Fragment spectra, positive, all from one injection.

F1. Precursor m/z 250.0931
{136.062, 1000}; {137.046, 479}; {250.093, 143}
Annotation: Likely formula C10H11N5O3 ([M+H]+, ion C10H12N5O3+). Confidence 0.87. RT 0.5 min.
Peak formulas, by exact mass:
136.062: C5H6N5+
137.046: C5H5N4O+
250.093: C10H12N5O3+ precursor
Candidates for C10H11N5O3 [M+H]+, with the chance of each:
0.11 Nc1ncnc2c1ncn2C1OC(CO)C2OC21
0.07 Nc1ncnc2c1ncn2C1C=C(O)C(CO)O1 (in silico)
0.06 Nc1ncnc2c1ncn2C1OC(CO)=CC1O
0.03 2-(6-aminopurin-9-yl)-5-methylideneoxolane-3,4-diol, C=C1OC(n2cnc3c(N)ncnc32)C(O)C1O
0.73 none of these

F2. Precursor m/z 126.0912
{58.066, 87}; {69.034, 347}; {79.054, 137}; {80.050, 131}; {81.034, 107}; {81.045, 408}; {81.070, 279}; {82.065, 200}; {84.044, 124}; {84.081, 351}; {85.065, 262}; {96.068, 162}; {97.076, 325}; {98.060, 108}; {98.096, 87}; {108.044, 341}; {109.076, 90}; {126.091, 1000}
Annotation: The ion is C7H12NO+. Confidence 0.97. RT 0.5 min.
Peak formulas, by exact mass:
58.066: C3H8N+ (C4H4O lost)
69.034: C4H5O+ (C3H7N lost)
79.054: C6H7+ (CH5NO lost)
80.050: C5H6N+ (C2H6O lost)
81.034: C5H5O+ (C2H7N lost)
81.070: C6H9+ (CH3NO lost)
82.065: C5H8N+ (C2H4O lost)
84.044: C4H6NO+ (C3H6 lost)
84.081: C5H10N+ (C2H2O lost)
85.065: C5H9O+ (C2H3N lost)
98.060: C5H8NO+ (C2H4 lost)
98.096: C6H12N+ (CO lost)
126.091: C7H12NO+ precursor

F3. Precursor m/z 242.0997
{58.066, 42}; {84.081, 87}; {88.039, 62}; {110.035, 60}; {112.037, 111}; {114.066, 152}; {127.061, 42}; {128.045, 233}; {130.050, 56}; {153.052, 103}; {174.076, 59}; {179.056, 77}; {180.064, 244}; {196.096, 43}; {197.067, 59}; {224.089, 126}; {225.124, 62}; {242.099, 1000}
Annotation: The ion is C9H17NNaO5+. This scan alone may not settle the call. RT 0.5 min.

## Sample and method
Source: Homo sapiens
MS platform: Q Exactive
Sample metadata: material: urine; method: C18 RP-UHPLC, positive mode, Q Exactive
Data set: IIN - Seed Urine Data
Tags: Urine, Diabetes, Human
MassIVE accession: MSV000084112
